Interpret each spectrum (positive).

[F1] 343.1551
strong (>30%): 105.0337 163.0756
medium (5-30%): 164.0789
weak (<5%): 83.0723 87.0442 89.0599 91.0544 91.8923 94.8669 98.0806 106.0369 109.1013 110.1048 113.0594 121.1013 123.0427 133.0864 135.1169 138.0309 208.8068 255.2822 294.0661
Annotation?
[M+H]+ of C20H22O5; best candidate, uncertain: Di(propylene glycol) dibenzoate, CC(COCC(C)OC(=O)c1ccccc1)OC(=O)c1ccccc1. Likely class: Benzene and substituted derivatives. RT = 7.3 min.
Structure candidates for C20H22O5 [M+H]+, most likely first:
Di(propylene glycol) dibenzoate, CC(COCC(C)OC(=O)c1ccccc1)OC(=O)c1ccccc1, p=0.60
2-(2-benzoyloxypropoxy)propyl benzoate, CC(COC(=O)c1ccccc1)OCC(C)OC(=O)c1ccccc1, p=0.11
3-(3-benzoyloxypropoxy)propyl benzoate, O=C(OCCCOCCCOC(=O)c1ccccc1)c1ccccc1, p=0.10
2-(1-benzoyloxypropan-2-yloxy)propyl benzoate, CC(COC(=O)c1ccccc1)OC(C)COC(=O)c1ccccc1, p=0.09
none of these, p=0.10
Peaks:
163.0756 C10H11O2+
105.0337 C7H5O+

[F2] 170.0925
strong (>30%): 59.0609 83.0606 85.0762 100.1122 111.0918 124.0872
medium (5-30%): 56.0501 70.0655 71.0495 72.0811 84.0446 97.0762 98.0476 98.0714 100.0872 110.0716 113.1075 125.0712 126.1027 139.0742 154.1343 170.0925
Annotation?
C7H12N3O2+; most likely C7H11N3O2 as [M+H]+. No structure assigned. RT = 7.4 min.
Structure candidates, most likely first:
1-Methyl-L-histidine, Cn1cnc(CC(N)C(=O)O)c1 as [M+H]+, p=0.06
3-methylhistidine, C[n+]1c[nH]cc1CC(N)C(=O)O as [M+H]+, p=0.06
2-(1H-imidazol-5-ylmethylamino)propanoic acid, CC(NCc1cnc[nH]1)C(=O)O as [M+H]+, p=0.04
none of these, p=0.84
Peaks:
170.0925 precursor
139.0742 C6H9N3O+•
126.1027 C6H12N3+ loss of CO2
125.0712 C6H9N2O+ loss of CH3NO
124.0872 C6H10N3+ loss of CH2O2
111.0918 C6H11N2+ loss of CHNO2
110.0716 C5H8N3+ loss of C2H4O2
100.0872 C4H10N3+ loss of C3H2O2
98.0714 C4H8N3+ loss of C3H4O2
97.0762 C5H9N2+ loss of C2H3NO2
85.0762 C4H9N2+ loss of C3H3NO2
84.0446 C4H6NO+ loss of C3H6N2O
83.0606 C4H7N2+ loss of C3H5NO2
72.0811 C4H10N+ loss of C3H2N2O2
71.0495 C4H7O+ loss of C3H5N3O
70.0655 C4H8N+
59.0609 C2H7N2+
56.0501 C3H6N+

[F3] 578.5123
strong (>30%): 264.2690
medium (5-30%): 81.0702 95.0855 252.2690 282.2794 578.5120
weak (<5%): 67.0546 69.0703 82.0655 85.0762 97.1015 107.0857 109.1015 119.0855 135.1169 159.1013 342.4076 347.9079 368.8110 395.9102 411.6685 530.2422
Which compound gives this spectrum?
A weak lead: Cer 34:0;O3, C34H69NO4, [M+Na]+. This ion alone may not settle the call. RT = 7.4 min.
Peaks:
578.5120 precursor
282.2794 C18H36NO+
264.2690 C18H34N+
252.2690 C17H34N+
95.0855 C7H11+
81.0702 C6H9+
67.0546 C5H7+

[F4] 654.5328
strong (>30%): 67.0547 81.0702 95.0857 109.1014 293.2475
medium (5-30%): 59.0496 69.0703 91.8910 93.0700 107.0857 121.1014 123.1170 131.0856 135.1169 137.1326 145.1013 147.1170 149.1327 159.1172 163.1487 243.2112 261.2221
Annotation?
C38H72NO7+; most likely C38H68O7 as [M+NH4]+. No structure assigned. RT = 7.4 min.
Peaks:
293.2475 C19H33O2+
261.2221 C18H29O+
243.2112 C18H27+
163.1487 C12H19+
159.1172 C12H15+
149.1327 C11H17+
147.1170 C11H15+
145.1013 C11H13+
137.1326 C10H17+
135.1169 C10H15+
131.0856 C10H11+
123.1170 C9H15+
121.1014 C9H13+
109.1014 C8H13+
107.0857 C8H11+
95.0857 C7H11+
93.0700 C7H9+
81.0702 C6H9+
69.0703 C5H9+
67.0547 C5H7+
59.0496 C3H7O+

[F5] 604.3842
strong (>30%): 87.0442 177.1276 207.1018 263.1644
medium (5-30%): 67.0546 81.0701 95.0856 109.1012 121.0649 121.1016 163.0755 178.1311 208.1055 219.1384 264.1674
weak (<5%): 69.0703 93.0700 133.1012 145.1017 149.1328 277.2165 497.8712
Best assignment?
Likely Cc1cc(CCC(=O)OCCOCCOCCOC(=O)CCc2cc(C)c(O)c(C(C)(C)C)c2)cc(C(C)(C)C)c1O (C34H50O8, [M+NH4]+). Likely class: Benzene and substituted derivatives. RT = 7.4 min.
Structure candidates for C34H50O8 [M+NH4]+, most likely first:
Cc1cc(CCC(=O)OCCOCCOCCOC(=O)CCc2cc(C)c(O)c(C(C)(C)C)c2)cc(C(C)(C)C)c1O, p=0.83
none of these, p=0.17
Peaks:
277.2165 C18H29O2+
263.1644 C16H23O3+ (*CCOC(=O)CCc1cc(C)c(O)c(C(C)(C)C)c1)
219.1384 C14H19O2+ (*C(=O)CCc1cc(C)c(O)c(C(C)(C)C)c1)
207.1018 C12H15O3+
177.1276 C12H17O+ (*Cc1cc(C)c(O)c(C(C)(C)C)c1)
163.0755 C10H11O2+
149.1328 C11H17+
133.1012 C10H13+
121.1016 C9H13+
121.0649 C8H9O+
109.1012 C8H13+
95.0856 C7H11+
87.0442 C4H7O2+
81.0701 C6H9+
67.0546 C5H7+

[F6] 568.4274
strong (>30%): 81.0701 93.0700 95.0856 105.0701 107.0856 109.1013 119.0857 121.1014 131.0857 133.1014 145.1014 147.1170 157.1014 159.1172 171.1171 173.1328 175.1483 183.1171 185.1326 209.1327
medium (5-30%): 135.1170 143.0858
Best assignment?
Tentative composition C36H59NO2P+. This ion alone may not settle the call. RT = 7.4 min

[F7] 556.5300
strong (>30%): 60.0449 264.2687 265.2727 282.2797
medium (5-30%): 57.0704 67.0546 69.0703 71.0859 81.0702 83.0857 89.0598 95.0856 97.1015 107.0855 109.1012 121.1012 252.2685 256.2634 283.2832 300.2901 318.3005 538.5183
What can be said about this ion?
A weak lead: Cer 34:0;O3, C34H69NO4, [M+H]+. RT = 7.5 min.
Peaks:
318.3005 C18H40NO3+
300.2901 C18H38NO2+
282.2797 C18H36NO+
264.2687 C18H34N+
256.2634 C16H34NO+
252.2685 C17H34N+
121.1012 C9H13+
109.1012 C8H13+
107.0855 C8H11+
97.1015 C7H13+
95.0856 C7H11+
83.0857 C6H11+
81.0702 C6H9+
71.0859 C5H11+
69.0703 C5H9+
67.0546 C5H7+
60.0449 C2H6NO+
57.0704 C4H9+

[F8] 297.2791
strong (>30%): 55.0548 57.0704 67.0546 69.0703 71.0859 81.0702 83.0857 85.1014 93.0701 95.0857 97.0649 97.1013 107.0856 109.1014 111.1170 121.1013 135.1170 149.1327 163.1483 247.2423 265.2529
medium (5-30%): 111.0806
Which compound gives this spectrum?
A weak lead: FA 18:1 methyl ester, C19H36O2, [M+H]+. RT = 7.5 min.
Peaks:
265.2529 C18H33O+ loss of CH4O
247.2423 C18H31+ loss of CH6O2
163.1483 C12H19+
149.1327 C11H17+
135.1170 C10H15+
121.1013 C9H13+
111.1170 C8H15+
111.0806 C7H11O+
109.1014 C8H13+
107.0856 C8H11+
97.1013 C7H13+
97.0649 C6H9O+
95.0857 C7H11+
93.0701 C7H9+
85.1014 C6H13+
83.0857 C6H11+
81.0702 C6H9+
71.0859 C5H11+
69.0703 C5H9+
67.0546 C5H7+
57.0704 C4H9+
55.0548 C4H7+

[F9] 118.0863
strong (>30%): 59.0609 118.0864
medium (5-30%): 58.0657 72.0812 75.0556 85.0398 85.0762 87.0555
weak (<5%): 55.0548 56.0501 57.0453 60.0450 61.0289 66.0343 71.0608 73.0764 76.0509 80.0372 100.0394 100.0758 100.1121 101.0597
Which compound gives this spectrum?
Composition C5H12NO2+; not identified further. RT = 7.5 min

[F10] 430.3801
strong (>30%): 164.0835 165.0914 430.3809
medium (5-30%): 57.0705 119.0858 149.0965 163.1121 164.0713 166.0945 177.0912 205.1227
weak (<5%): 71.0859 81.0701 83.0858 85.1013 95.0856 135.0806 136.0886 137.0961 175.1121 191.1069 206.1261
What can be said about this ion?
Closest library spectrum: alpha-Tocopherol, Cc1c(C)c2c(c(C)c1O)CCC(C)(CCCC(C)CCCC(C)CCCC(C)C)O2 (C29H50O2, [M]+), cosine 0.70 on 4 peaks; too weak to name it. By mass alone: 165.0914 C10H13O2+, 163.1121 C11H15O+, 149.0965 C10H13O+, 119.0858 C9H11+. RT = 7.6 min

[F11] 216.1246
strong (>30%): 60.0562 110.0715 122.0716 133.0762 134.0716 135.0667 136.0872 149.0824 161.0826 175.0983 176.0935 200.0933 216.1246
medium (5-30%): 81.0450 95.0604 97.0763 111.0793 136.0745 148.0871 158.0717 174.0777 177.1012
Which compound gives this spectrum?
Tentative composition C11H14N5+. A better scan would help confirm this. RT = 7.6 min.
Peaks:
216.1246 precursor
200.0933 C10H10N5+ loss of CH4
176.0935 C8H10N5+ loss of C3H4
175.0983 C9H11N4+ loss of C2H3N
174.0777 C8H8N5+ loss of C3H6
161.0826 C8H9N4+ loss of C3H5N
158.0717 C9H8N3+ loss of C2H6N2
149.0824 C7H9N4+ loss of C4H5N
148.0871 C8H10N3+ loss of C3H4N2
136.0872 C7H10N3+ loss of C4H4N2
135.0667 C6H7N4+ loss of C5H7N
134.0716 C7H8N3+ loss of C4H6N2
133.0762 C8H9N2+ loss of C3H5N3
122.0716 C6H8N3+ loss of C5H6N2
110.0715 C5H8N3+
97.0763 C5H9N2+
95.0604 C5H7N2+
81.0450 C4H5N2+

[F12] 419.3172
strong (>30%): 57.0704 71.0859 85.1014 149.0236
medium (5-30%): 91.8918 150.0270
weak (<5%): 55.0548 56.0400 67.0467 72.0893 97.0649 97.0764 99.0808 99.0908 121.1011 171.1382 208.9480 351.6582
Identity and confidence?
Ranked ion formulas (unconfirmed): C26H43O4+ (71% of fragment height). By mass alone: 85.1014 C6H13+, 71.0859 C5H11+, 57.0704 C4H9+. RT = 7.6 min

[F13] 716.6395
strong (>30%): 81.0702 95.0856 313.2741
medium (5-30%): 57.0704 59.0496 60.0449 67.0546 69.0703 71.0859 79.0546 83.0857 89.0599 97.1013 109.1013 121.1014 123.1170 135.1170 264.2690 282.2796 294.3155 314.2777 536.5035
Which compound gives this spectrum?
Ranked ion formulas (unconfirmed): C42H86NO7+ (92% of fragment height). Assuming C42H86NO7+: fragment formulas: 313.2741 C19H37O3+, 294.3155 C20H40N+, 282.2796 C18H36NO+, 264.2690 C18H34N+, 135.1170 C10H15+, 123.1170 C9H15+, 121.1014 C9H13+, 109.1013 C8H13+, 97.1013 C7H13+, 95.0856 C7H11+, 83.0857 C6H11+, 81.0702 C6H9+, 79.0546 C6H7+, 71.0859 C5H11+, 69.0703 C5H9+, 67.0546 C5H7+, 60.0449 C2H6NO+, 59.0496 C3H7O+, 57.0704 C4H9+. RT = 7.7 min

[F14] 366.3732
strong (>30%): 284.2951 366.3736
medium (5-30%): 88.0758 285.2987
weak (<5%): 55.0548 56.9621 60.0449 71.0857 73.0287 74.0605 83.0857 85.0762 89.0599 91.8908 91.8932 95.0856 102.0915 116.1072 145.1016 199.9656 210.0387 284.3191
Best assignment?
Likely N-cyclohexyloctadecanamide, CCCCCCCCCCCCCCCCCC(=O)NC1CCCCC1 or a close isomer (C24H47NO, [M+H]+). RT = 7.7 min.
Structure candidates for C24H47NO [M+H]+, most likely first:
N-cyclohexyloctadecanamide, CCCCCCCCCCCCCCCCCC(=O)NC1CCCCC1, p=0.77
none of these, p=0.23
Peaks:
366.3736 precursor
284.2951 C18H38NO+ loss of C6H10
88.0758 C4H10NO+
83.0857 C6H11+

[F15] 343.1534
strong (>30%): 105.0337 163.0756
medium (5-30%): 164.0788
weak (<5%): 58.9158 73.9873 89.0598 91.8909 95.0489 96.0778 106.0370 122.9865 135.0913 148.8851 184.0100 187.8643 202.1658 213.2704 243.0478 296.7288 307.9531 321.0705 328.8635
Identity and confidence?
Ranked ion formulas (unconfirmed): C20H23O5+ (46% of fragment height). RT = 7.7 min

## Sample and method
Sample origin: Mus musculus
Mass spectrometer: Q Exactive
Material: feces
Method: C18 positive mode DDA Q Exactive
Title: Maternal Infant Mouse Antibiotics
Keywords: antibiotics, milk
Repository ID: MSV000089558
